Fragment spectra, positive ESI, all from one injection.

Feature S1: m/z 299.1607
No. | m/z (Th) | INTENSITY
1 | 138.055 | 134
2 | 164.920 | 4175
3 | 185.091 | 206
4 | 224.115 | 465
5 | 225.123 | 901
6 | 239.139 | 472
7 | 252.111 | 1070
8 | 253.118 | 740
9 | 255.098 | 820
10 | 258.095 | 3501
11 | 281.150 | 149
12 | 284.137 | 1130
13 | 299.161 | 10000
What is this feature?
Neutral losses: C2H6O to 253.118, C2H4O2 to 239.139. No confident formula. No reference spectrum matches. Retention 50 s.

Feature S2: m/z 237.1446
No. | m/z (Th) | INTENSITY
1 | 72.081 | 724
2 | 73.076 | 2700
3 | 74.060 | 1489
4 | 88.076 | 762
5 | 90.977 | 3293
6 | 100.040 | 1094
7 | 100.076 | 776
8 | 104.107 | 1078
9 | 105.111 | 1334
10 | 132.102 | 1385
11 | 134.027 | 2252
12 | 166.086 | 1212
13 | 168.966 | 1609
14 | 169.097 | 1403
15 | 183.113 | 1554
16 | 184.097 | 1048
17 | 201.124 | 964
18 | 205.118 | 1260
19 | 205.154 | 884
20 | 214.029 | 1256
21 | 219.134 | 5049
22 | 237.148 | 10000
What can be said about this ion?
Neutral losses: H2O to 219.134, CH4O to 205.118, 2 H2O to 201.124, 3 H2O to 183.113. By mass alone: 132.102 C6H14NO2+, 104.107 C5H14NO+, 100.076 C5H10NO+, 88.076 C4H10NO+, 74.060 C3H8NO+, 73.076 C3H9N2+, 72.081 C4H10N+. No confident formula. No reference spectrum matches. Retention 40 s.

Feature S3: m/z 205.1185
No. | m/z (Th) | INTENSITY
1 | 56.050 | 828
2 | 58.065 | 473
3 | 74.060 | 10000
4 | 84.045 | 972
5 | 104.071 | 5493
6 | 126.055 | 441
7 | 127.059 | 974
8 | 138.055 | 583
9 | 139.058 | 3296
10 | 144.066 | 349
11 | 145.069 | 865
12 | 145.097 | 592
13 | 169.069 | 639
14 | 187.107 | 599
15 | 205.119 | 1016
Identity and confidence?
Likely formula C8H16N2O4 ([M+H]+, ion C8H17N2O4+). (p = 0.77). Retention 62 s.
Peak assignments: 56.050 C3H6N+ loss of C5H11NO4; 58.065 C3H8N+ loss of C5H9NO4; 74.060 C3H8NO+ loss of C5H9NO3; 84.045 C4H6NO+ loss of C4H11NO3; 104.071 C4H10NO2+ loss of C4H7NO2; 126.055 C6H8NO2+ loss of C2H9NO2; 138.055 C7H8NO2+ loss of CH9NO2; 145.097 C6H13N2O2+ loss of C2H4O2; 187.107 C8H15N2O3+ loss of H2O; 205.119 precursor

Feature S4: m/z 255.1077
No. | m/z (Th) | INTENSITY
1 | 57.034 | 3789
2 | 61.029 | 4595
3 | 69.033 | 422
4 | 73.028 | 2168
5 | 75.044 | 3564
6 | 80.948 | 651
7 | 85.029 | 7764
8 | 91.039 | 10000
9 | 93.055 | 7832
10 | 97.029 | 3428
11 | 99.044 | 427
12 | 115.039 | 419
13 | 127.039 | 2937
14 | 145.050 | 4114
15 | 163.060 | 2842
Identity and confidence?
[M+H]+ of C9H18O8; a weak lead is OCC(O)COC1OC(CO)C(O)C(O)C1O or something close to it. (p = 0.51). Retention 45 s.
Peak assignments: 57.034 C3H5O+ loss of C6H14O7; 61.029 C2H5O2+ loss of C7H14O6; 69.033 C4H5O+ loss of C5H14O7; 73.028 C3H5O2+ loss of C6H14O6; 75.044 C3H7O2+ loss of C6H12O6; 85.029 C4H5O2+ loss of C5H14O6; 91.039 C3H7O3+ loss of C6H12O5; 93.055 C3H9O3+ loss of C6H10O5; 97.029 C5H5O2+ loss of C4H14O6; 99.044 C5H7O2+ loss of C4H12O6; 115.039 C5H7O3+ loss of C4H12O5; 127.039 C6H7O3+ loss of C3H12O5; 145.050 C6H9O4+ loss of C3H10O4; 163.060 C6H11O5+ loss of C3H8O3
Candidates for C9H18O8 [M+H]+, with the chance of each: 0.51 OCC(O)COC1OC(CO)C(O)C(O)C1O; 0.23 2-(alpha-galactosyl)glycerol, OCC(CO)OC1OC(CO)C(O)C(O)C1O; 0.03 OCC(O)COC1(O)COC(C(O)CO)C1O; 0.23 none of these

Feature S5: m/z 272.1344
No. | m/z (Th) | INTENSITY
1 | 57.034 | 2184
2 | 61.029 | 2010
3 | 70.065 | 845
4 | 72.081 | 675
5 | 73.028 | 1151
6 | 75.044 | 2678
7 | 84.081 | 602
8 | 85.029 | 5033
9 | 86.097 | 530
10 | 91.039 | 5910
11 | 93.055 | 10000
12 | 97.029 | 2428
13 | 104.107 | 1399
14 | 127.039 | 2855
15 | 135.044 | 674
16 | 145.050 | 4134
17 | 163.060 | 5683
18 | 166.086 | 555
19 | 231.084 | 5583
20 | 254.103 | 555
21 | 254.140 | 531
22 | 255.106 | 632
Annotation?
[M+NH4]+ of C9H18O8; a weak lead is 2-(alpha-galactosyl)glycerol, OCC(CO)OC1OC(CO)C(O)C(O)C1O or something close to it. Likely class: Glycerolipids. (p = 0.59). Retention 59 s.
Peak assignments: 57.034 C3H5O+; 61.029 C2H5O2+; 73.028 C3H5O2+ loss of C6H17NO6; 75.044 C3H7O2+ loss of C6H15NO6; 85.029 C4H5O2+ loss of C5H17NO6; 91.039 C3H7O3+ loss of C6H15NO5; 93.055 C3H9O3+ loss of C6H13NO5; 97.029 C5H5O2+ loss of C4H17NO6; 127.039 C6H7O3+ loss of C3H15NO5; 135.044 C8H7O2+ loss of CH15NO6; 145.050 C6H9O4+ loss of C3H13NO4; 163.060 C6H11O5+ loss of C3H11NO3
Candidates for C9H18O8 [M+NH4]+, with the chance of each: 0.59 2-(alpha-galactosyl)glycerol, OCC(CO)OC1OC(CO)C(O)C(O)C1O; 0.19 OCC(O)COC1OC(CO)C(O)C(O)C1O; 0.22 none of these

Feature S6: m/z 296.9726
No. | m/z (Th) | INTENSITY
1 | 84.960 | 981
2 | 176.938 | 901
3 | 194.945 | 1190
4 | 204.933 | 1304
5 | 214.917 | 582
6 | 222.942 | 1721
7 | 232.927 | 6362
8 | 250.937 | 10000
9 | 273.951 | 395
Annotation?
Reads as inorganic or metal-containing ion. (p = 0.80). Retention 38 s.

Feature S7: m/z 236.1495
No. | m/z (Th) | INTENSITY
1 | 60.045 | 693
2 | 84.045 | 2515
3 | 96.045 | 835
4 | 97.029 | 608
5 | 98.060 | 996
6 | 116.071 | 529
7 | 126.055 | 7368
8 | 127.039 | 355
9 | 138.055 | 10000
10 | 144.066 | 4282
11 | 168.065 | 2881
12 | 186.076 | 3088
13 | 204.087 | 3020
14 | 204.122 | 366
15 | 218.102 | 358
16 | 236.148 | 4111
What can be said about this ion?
By mass alone: 116.071 C5H10NO2+, 60.045 C2H6NO+. No confident formula. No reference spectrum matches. Retention 45 s.

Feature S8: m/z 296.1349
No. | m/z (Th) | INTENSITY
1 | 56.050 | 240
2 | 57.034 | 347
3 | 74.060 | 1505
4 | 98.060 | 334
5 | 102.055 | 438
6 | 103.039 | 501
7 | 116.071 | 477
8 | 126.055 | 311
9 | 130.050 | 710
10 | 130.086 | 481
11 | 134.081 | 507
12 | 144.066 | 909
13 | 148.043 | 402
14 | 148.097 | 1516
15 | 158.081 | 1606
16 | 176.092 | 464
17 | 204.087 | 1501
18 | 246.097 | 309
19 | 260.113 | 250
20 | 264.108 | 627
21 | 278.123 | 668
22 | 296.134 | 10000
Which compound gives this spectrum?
Likely formula C11H21NO8 ([M+H]+, ion C11H22NO8+). (p = 0.85). Retention 49 s.
Peak assignments: 56.050 C3H6N+; 57.034 C3H5O+; 74.060 C3H8NO+; 98.060 C5H8NO+ loss of C6H14O7; 102.055 C4H8NO2+ loss of C7H14O6; 103.039 C4H7O3+ loss of C7H15NO5; 116.071 C5H10NO2+ loss of C6H12O6; 126.055 C6H8NO2+ loss of C5H14O6; 130.050 C5H8NO3+ loss of C6H14O5; 130.086 C6H12NO2+ loss of C5H10O6; 134.081 C5H12NO3+ loss of C6H10O5; 144.066 C6H10NO3+ loss of C5H12O5; 148.097 C6H14NO3+ loss of C5H8O5; 158.081 C7H12NO3+ loss of C4H10O5; 176.092 C7H14NO4+ loss of C4H8O4; 204.087 C8H14NO5+ loss of C3H8O3; 246.097 C10H16NO6+ loss of CH6O2; 260.113 C11H18NO6+ loss of 2 H2O; 264.108 C10H18NO7+ loss of CH4O; 278.123 C11H20NO7+ loss of H2O; 296.134 precursor

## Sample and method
Listed for the study as a whole: environmental samples, Synechococcus
Mass spectrometer: Q Exactive
Study design: An interlaboratory ring trial of non-targeted LC-MS/MS for dissolved organic matter. Seawater DOM extract was mixed with different proportions of Synechococcus algal extract and compared with an algae-only sample and a process blank with standards.
Material: marine DOM extract with 45 ug/mL algae extract added
Method: positive mode, Q Exactive, MS2 DDA
Study: DOM LCMS Interlab Ring Trial - Lab 2
Accession: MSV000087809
